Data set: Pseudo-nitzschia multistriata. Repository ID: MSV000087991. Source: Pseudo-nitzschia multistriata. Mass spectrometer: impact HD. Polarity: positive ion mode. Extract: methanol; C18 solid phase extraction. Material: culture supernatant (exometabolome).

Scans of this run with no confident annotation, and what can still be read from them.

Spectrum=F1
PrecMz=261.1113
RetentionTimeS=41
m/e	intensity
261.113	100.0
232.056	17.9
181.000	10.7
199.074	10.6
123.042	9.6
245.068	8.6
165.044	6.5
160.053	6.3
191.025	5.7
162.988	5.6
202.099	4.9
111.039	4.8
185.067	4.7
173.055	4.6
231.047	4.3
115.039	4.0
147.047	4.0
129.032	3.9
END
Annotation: By mass alone: 115.039 C5H7O3+. Formula: undetermined. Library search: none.

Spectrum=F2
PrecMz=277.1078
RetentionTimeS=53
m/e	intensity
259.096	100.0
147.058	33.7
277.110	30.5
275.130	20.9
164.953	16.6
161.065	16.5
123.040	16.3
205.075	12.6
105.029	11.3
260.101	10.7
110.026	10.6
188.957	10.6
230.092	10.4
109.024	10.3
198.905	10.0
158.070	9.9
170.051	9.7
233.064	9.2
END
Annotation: Ion formula probably C15H17O5+. Some main peaks are unassigned, so the spectrum may be mixed.

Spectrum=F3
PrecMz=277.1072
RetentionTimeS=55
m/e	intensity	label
259.096	100.0	C15H15O4+ (H2O lost)
147.057	23.6
164.953	12.1
161.066	10.7
260.099	10.7
150.936	8.9
275.095	8.7
275.125	8.5
176.081	8.0
133.068	7.9
140.039	7.6
155.054	7.5
146.943	7.3
123.041	7.2
202.078	7.0
218.093	6.9
146.065	6.1
81.024	5.9
END
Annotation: Ion formula probably C15H17O5+. Estimated probability 0.69.

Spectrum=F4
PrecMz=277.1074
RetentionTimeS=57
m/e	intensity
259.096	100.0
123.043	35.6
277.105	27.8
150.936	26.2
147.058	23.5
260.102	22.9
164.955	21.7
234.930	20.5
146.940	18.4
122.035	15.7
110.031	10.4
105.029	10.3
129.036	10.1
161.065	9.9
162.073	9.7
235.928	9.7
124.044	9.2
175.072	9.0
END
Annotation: Ion formula probably C15H17O5+.

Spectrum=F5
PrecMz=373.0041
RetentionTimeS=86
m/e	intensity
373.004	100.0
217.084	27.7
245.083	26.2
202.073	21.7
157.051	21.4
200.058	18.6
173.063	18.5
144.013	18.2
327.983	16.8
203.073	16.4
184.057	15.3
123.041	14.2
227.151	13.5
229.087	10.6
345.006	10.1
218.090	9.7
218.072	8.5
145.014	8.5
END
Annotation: Neutral losses: CH3NO to 327.983. By mass alone: 157.051 C8H5N4+. Formula: undetermined. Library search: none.

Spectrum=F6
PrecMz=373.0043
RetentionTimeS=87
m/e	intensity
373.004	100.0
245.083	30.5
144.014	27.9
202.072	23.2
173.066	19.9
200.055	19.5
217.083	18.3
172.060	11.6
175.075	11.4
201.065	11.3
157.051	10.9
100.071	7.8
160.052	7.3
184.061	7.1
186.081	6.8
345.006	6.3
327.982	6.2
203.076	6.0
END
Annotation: Neutral losses: CH3NO to 327.982. By mass alone: 172.060 C7H10NO4+. Formula: undetermined. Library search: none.

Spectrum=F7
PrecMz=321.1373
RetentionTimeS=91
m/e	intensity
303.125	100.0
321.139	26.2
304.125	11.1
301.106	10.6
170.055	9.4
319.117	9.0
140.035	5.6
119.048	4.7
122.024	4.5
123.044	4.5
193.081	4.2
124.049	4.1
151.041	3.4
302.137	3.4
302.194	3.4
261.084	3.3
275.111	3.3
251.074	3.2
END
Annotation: Neutral losses: H2O to 303.125. Formula candidates: C17H22ClN2O2+ (36% of fragment height); C14H25O6S+ (30% of fragment height). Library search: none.

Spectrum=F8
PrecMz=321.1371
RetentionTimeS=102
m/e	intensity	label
303.125	100.0	C15H16FN4O2+ (H2O lost)
321.138	25.3	C15H18FN4O3+ precursor
304.128	10.1
301.110	6.5
319.153	4.3
319.121	4.0
170.055	3.2
110.030	2.7
143.083	2.7
187.085	2.4
123.042	2.4
97.023	2.2
END
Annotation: Ion formula probably C15H18FN4O3+. This scan alone may not settle the call. Estimated probability 0.66.
Ranked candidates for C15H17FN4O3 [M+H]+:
- enoxacin, CCn1cc(C(=O)O)c(=O)c2cc(F)c(N3CCNCC3)nc21 (14%)
- CCn1cc(C(=O)O)c(=O)c2cc(F)c(N3CCC(N)C3)nc21 (3%)
- something else (83%)

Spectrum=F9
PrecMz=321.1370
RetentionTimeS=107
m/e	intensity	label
303.125	100.0	C15H16FN4O2+ (H2O lost)
321.137	23.5
304.128	14.0
305.130	4.7
319.153	4.5
319.133	4.0
110.033	3.9
122.029	3.7
171.052	3.7
123.040	3.3
261.112	3.0
109.025	2.5
301.108	2.5
189.089	2.4
121.028	2.2
171.086	2.1
133.066	2.1
END
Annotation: Ion formula probably C15H18FN4O3+. This scan alone may not settle the call. Estimated probability 0.66.
Ranked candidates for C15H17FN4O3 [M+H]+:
- enoxacin, CCn1cc(C(=O)O)c(=O)c2cc(F)c(N3CCNCC3)nc21 (14%)
- CCn1cc(C(=O)O)c(=O)c2cc(F)c(N3CCC(N)C3)nc21 (3%)
- something else (83%)

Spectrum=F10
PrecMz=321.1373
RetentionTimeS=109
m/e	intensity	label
303.125	100.0	C15H16FN4O2+ (H2O lost)
321.138	26.7	C15H18FN4O3+ precursor
304.127	15.6
170.051	6.7
319.121	4.7
319.152	4.0
301.108	2.4
305.134	2.3
152.041	2.2
END
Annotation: Ion formula probably C15H18FN4O3+. This scan alone may not settle the call. Estimated probability 0.57.
Ranked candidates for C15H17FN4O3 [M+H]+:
- enoxacin, CCn1cc(C(=O)O)c(=O)c2cc(F)c(N3CCNCC3)nc21 (12%)
- something else (88%)

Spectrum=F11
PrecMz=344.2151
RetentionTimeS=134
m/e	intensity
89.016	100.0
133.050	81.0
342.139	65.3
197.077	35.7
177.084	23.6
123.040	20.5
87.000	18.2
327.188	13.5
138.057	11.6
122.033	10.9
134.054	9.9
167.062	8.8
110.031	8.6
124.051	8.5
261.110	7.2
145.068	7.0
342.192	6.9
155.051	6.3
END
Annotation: Neutral losses: NH3 to 327.188. By mass alone: 133.050 C5H9O4+, 124.051 C5H6N3O+. Formula: undetermined. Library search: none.

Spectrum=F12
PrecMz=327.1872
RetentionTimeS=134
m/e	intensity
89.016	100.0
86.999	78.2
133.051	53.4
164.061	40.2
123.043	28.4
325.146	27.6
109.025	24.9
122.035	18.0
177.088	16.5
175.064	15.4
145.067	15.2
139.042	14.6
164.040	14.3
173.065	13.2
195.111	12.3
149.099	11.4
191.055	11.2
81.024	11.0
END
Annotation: By mass alone: 122.035 C5H4N3O+. Formula: undetermined. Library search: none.

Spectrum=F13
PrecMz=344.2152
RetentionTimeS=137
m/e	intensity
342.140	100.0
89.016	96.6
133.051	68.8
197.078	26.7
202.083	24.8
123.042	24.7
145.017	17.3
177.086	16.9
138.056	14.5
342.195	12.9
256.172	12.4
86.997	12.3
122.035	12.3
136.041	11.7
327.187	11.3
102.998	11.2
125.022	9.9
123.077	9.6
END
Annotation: Neutral losses: NH3 to 327.187. By mass alone: 133.051 C6H5N4+, 122.035 C5H4N3O+. Formula: undetermined. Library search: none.

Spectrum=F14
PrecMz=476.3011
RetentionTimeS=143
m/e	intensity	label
133.051	100.0	C5H9O4+
89.016	80.1
177.083	32.4
459.273	12.5	C27H39O6+ (NH3 lost)
134.054	7.7
474.227	7.2
221.115	5.8
90.019	5.8
87.000	5.0
131.034	4.7	C5H7O4+
216.098	4.6
122.036	4.2
123.042	4.0
102.998	3.6
195.095	3.4
239.127	3.4
175.069	3.3
178.086	3.1
END
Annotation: Ion formula probably C27H42NO6+. This scan alone may not settle the call. Estimated probability 0.70.

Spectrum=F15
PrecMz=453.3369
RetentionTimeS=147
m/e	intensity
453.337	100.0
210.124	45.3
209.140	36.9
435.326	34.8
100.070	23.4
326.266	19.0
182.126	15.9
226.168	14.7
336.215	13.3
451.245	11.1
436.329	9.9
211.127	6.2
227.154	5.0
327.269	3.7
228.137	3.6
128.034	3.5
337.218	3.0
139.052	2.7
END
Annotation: Ion formula probably C30H45O3+. This scan alone may not settle the call.

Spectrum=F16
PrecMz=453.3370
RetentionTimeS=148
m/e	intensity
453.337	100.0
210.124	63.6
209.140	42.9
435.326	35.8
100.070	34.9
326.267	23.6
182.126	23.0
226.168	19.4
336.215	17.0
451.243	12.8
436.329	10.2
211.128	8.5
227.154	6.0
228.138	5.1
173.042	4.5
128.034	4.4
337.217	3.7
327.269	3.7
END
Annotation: Ion formula probably C30H45O3+. This scan alone may not settle the call.

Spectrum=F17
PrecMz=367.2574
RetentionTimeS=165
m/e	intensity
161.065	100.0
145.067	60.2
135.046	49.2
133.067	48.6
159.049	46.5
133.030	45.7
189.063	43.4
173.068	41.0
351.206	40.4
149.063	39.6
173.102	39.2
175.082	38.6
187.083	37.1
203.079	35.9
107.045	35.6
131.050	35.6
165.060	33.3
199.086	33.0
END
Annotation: Formula: undetermined. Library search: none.

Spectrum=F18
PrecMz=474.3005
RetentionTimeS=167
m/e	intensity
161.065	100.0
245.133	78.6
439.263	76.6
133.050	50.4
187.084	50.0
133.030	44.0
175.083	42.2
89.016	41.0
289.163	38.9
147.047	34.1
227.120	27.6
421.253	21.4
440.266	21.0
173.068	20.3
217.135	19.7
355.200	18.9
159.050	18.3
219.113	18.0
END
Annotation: Neutral losses: H2O + NH3 to 439.263. By mass alone: 133.050 C6H5N4+. Formula: undetermined. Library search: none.

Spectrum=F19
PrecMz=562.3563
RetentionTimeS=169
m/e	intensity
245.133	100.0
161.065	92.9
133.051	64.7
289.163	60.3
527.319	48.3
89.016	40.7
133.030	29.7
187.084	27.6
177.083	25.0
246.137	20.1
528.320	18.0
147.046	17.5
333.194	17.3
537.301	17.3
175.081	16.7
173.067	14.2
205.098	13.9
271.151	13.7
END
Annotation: Neutral losses: H2O + NH3 to 527.319. By mass alone: 133.051 C6H5N4+. Formula: undetermined. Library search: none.

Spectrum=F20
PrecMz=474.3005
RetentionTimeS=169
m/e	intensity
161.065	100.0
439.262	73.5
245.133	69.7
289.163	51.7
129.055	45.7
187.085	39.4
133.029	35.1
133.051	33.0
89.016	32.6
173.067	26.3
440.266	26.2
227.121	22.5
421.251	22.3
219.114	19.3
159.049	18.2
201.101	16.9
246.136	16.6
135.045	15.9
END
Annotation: Neutral losses: H2O + NH3 to 439.262. By mass alone: 133.051 C6H5N4+, 129.055 C6H9O3+. Formula: undetermined. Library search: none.

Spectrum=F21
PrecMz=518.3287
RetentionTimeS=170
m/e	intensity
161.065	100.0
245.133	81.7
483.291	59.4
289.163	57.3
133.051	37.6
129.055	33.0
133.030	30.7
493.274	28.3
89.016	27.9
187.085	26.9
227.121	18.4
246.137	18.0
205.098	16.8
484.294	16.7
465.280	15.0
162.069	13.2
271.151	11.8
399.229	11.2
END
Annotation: Neutral losses: H2O + NH3 to 483.291. By mass alone: 133.051 C6H5N4+, 129.055 C6H9O3+. Formula: undetermined. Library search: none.

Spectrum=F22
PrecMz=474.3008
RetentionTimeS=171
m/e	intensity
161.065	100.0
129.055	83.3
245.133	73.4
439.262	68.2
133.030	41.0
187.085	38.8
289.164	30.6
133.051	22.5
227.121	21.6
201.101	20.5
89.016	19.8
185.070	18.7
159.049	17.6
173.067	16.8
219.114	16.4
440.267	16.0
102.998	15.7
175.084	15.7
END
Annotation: Neutral losses: H2O + NH3 to 439.262. By mass alone: 133.051 C6H5N4+, 129.055 C6H9O3+. Formula: undetermined. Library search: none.

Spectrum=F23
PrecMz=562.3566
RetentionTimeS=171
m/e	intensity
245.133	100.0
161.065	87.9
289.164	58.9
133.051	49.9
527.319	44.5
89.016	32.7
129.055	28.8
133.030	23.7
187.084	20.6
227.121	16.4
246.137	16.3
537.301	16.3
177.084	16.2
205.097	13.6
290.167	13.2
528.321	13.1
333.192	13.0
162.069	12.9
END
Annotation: Neutral losses: H2O + NH3 to 527.319. By mass alone: 133.051 C6H5N4+, 129.055 C6H9O3+. Formula: undetermined. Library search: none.

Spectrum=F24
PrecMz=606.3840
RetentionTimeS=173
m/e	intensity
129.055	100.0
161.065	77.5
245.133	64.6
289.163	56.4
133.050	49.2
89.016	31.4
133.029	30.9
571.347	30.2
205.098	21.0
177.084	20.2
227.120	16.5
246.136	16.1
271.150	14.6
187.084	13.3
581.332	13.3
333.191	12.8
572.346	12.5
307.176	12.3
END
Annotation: Neutral losses: H2O + NH3 to 571.347. By mass alone: 129.055 C6H9O3+. Formula: undetermined. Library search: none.

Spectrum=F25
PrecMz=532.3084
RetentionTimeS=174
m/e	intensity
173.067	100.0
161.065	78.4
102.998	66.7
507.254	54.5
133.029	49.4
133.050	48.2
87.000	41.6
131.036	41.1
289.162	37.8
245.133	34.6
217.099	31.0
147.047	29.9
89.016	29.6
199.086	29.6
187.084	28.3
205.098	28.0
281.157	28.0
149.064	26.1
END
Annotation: By mass alone: 133.050 C5H9O4+. Formula: undetermined. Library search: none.
